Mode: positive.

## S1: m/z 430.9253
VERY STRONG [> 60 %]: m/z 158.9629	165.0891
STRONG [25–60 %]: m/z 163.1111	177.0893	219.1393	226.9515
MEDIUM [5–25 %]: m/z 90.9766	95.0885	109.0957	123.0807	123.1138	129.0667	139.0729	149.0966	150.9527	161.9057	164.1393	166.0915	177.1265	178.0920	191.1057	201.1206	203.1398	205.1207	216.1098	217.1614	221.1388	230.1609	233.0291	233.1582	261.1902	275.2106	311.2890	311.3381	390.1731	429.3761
Likely inorganic or metal-containing ion. A better scan would help confirm this. Eluted at 10.4 min.

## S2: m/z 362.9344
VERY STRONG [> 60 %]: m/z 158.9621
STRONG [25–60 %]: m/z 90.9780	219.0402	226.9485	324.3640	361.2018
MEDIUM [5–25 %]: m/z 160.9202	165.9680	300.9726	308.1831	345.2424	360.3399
Likely inorganic or metal-containing ion. A better scan would help confirm this. Eluted at 10.8 min.

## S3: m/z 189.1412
VERY STRONG [> 60 %]: m/z 134.0960 [C9H12N+ (loss of C3H5N)]
STRONG [25–60 %]: m/z 149.1163
MEDIUM [5–25 %]: m/z 102.9661	131.0652	135.0966	146.0982	148.1089	150.1168	160.0937	160.1113 [C11H14N+ (loss of CH3N)]	172.1058	174.1102	175.0345	189.1391 [precursor]
WEAK [≤ 5 %]: m/z 150.0309
Ion C12H17N2+, likely [M+H]+ of C12H16N2; structure open. Eluted at 10.1 min.

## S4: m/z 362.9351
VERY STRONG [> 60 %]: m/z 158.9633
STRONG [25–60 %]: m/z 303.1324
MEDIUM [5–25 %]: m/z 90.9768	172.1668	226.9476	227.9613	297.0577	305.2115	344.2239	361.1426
Likely inorganic or metal-containing ion. A better scan would help confirm this. Eluted at 10.3 min.

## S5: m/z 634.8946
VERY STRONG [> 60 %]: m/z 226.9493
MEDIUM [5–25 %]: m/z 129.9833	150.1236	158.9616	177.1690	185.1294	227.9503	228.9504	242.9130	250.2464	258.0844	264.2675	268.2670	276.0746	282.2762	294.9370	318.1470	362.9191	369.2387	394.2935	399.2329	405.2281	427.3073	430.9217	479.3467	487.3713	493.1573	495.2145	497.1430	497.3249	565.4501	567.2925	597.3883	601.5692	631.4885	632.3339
Likely inorganic or metal-containing ion. A better scan would help confirm this. Eluted at 9.5 min.

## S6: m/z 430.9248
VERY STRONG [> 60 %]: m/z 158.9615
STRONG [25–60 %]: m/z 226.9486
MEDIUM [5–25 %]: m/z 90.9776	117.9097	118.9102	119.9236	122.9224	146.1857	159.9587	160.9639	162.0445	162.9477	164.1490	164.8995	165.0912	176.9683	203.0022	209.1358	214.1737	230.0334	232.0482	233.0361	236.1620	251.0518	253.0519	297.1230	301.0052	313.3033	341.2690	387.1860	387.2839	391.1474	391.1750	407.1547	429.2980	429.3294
Likely inorganic or metal-containing ion. A better scan would help confirm this. Eluted at 10.5 min.

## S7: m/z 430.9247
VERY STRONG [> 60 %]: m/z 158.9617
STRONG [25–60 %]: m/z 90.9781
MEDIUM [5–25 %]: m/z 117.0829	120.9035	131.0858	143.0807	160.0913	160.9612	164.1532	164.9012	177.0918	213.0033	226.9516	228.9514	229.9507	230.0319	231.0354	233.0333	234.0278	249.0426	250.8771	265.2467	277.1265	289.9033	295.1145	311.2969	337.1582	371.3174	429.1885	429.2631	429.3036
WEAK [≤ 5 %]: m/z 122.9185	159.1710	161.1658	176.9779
Likely inorganic or metal-containing ion. A better scan would help confirm this. Eluted at 10.0 min.

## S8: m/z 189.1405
VERY STRONG [> 60 %]: m/z 134.0948 [C9H12N+ (loss of C3H5N)]	149.1187
MEDIUM [5–25 %]: m/z 118.9685	132.0792 [C9H10N+ (loss of C3H7N)]	135.1017	147.0843	147.9278	149.8803	158.0936	159.1012	160.1080	174.1065	175.1273	187.1197
Ion formula probably C12H17N2+. A better scan would help confirm this. Eluted at 10.0 min.

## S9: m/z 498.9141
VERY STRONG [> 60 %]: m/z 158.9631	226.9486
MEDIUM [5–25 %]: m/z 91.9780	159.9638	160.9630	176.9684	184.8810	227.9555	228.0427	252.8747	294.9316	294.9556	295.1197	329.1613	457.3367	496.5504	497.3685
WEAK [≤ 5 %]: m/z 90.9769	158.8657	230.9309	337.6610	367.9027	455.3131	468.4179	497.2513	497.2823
Likely inorganic or metal-containing ion. Eluted at 9.8 min.

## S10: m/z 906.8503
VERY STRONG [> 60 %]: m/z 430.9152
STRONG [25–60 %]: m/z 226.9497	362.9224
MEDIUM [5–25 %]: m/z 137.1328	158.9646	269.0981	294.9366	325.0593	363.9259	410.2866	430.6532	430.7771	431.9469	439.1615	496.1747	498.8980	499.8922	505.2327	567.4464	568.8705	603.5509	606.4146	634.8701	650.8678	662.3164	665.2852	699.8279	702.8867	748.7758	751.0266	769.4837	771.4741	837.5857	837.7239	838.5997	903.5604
Ion formula probably C57H112NO6+. Much of the strong signal is not assigned to this ion. Eluted at 9.5 min.

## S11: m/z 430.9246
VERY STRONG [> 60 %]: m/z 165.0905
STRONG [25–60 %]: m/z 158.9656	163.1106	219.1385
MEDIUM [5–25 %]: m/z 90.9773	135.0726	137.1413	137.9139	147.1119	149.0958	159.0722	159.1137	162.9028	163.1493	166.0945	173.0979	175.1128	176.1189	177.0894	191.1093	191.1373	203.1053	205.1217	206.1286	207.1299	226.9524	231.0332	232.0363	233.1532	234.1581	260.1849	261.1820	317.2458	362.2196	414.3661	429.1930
Likely inorganic or metal-containing ion. A better scan would help confirm this. Eluted at 10.3 min.

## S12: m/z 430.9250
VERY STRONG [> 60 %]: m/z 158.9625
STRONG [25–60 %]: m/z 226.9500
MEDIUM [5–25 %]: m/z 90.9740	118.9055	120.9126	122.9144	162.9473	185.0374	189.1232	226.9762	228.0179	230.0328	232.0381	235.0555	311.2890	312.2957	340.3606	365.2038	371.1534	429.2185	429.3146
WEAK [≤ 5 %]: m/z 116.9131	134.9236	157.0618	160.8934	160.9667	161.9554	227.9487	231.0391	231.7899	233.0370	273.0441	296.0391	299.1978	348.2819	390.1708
Likely inorganic or metal-containing ion. A better scan would help confirm this. Eluted at 10.5 min.

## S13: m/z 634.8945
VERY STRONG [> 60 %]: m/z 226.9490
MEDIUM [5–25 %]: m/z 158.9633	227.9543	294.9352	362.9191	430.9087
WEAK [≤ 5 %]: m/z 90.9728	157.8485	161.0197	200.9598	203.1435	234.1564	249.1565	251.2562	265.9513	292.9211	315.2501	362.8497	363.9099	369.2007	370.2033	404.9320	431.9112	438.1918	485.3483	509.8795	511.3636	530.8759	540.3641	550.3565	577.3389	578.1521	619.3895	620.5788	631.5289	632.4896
Likely inorganic or metal-containing ion. A better scan would help confirm this. Eluted at 10.0 min.

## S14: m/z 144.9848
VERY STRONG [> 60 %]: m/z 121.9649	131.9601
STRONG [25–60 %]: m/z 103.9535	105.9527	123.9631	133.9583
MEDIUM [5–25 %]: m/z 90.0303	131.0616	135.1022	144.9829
Likely inorganic or metal-containing ion. Eluted at 10.4 min.

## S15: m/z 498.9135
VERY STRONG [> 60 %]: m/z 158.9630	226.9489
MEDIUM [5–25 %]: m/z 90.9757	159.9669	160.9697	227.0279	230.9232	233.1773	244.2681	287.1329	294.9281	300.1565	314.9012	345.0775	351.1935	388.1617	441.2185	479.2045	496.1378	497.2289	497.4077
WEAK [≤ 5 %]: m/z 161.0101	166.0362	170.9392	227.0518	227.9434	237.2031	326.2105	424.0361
Likely inorganic or metal-containing ion. Eluted at 9.9 min.

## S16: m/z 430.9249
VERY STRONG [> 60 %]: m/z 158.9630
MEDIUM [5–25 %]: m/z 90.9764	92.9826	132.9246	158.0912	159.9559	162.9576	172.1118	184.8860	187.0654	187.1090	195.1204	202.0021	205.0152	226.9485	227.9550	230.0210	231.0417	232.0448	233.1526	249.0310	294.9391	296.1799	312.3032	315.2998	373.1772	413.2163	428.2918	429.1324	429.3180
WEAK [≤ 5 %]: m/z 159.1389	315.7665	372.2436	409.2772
Likely inorganic or metal-containing ion. A better scan would help confirm this. Eluted at 9.9 min.

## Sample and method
Source given for the study: Scleractinia
Acquired on: maXis
Preparation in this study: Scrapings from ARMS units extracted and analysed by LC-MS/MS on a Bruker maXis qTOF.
This injection: method: maXis qTOF LC-MS; setting: coral reef with pH gradient, Papua New Guinea; material: ARMS unit scrapings
Dataset: Papua New Guinea pH gradient ARMS
MassIVE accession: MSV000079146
